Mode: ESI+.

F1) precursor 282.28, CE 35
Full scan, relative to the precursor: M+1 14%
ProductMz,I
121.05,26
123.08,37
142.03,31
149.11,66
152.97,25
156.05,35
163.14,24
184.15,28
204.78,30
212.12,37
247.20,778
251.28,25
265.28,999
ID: Best ion formula, uncertain: C18H36NO+. RT 6286 s.

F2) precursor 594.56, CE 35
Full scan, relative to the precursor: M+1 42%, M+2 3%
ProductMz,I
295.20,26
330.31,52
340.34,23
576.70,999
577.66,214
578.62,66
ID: Likely inorganic or metal-containing ion. This scan alone may not settle the call. RT 6292 s.

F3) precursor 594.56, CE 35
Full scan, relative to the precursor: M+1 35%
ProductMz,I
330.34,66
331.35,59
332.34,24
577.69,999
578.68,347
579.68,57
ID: Likely inorganic or metal-containing ion. This scan alone may not settle the call. RT 6299 s.

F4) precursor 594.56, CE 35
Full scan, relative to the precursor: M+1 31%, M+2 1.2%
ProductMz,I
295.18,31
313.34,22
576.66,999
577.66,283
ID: Likely inorganic or metal-containing ion. RT 6293 s.

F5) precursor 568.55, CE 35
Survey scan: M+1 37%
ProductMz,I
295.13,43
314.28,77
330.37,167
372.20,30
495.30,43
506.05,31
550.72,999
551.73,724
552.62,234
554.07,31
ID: Likely inorganic or metal-containing ion. RT 6281 s.

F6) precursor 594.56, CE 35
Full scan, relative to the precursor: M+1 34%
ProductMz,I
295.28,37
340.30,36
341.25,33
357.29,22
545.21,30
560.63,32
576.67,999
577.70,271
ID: Likely inorganic or metal-containing ion. This scan alone may not settle the call. RT 6290 s.

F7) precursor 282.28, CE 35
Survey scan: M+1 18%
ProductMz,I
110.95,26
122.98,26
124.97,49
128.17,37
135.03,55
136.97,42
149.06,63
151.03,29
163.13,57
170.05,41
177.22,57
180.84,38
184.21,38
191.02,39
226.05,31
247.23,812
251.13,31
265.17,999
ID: Best ion formula, uncertain: C18H36NO+. RT 6288 s.

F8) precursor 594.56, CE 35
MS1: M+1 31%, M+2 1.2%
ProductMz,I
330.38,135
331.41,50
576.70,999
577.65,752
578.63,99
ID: Likely inorganic or metal-containing ion. RT 6294 s.

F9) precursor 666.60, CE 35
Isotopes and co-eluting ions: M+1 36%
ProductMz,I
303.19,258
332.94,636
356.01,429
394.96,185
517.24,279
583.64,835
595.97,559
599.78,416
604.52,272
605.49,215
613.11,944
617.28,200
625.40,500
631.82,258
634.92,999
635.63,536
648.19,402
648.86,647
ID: Likely inorganic or metal-containing ion. RT 6280 s.

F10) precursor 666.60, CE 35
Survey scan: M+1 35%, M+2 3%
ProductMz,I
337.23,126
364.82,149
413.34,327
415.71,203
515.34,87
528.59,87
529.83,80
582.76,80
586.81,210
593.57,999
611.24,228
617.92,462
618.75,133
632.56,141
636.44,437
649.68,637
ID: Likely inorganic or metal-containing ion. RT 6283 s.

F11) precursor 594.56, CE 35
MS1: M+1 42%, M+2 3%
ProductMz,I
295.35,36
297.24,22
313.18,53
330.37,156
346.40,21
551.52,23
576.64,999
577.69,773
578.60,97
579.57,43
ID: Likely inorganic or metal-containing ion. This scan alone may not settle the call. RT 6292 s.

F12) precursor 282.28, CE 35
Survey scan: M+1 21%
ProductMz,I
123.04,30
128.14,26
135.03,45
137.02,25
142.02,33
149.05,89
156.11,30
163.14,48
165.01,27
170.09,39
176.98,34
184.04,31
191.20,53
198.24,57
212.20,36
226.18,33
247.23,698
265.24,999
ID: Composition C18H36NO+; not identified further. This scan alone may not settle the call. RT 6290 s.

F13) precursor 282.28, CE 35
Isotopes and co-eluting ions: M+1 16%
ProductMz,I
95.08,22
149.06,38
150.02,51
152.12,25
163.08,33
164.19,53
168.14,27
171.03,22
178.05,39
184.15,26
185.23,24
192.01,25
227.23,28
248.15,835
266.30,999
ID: Best ion formula, uncertain: C18H36NO+. This scan alone may not settle the call. RT 6294 s.

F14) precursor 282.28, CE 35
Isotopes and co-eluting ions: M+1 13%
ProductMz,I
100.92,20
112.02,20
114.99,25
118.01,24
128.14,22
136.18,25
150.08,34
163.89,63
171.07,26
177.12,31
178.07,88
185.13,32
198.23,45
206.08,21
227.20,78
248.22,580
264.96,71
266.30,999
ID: Best ion formula, uncertain: C18H36NO+. This scan alone may not settle the call. RT 6295 s.

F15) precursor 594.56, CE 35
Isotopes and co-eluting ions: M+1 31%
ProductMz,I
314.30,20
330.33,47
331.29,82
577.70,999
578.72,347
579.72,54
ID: Likely inorganic or metal-containing ion. This scan alone may not settle the call. RT 6298 s.

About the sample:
Mass spectrometer: LTQ-FT (Thermo Fisher Scientific)
Sample metadata: blank injection
Title: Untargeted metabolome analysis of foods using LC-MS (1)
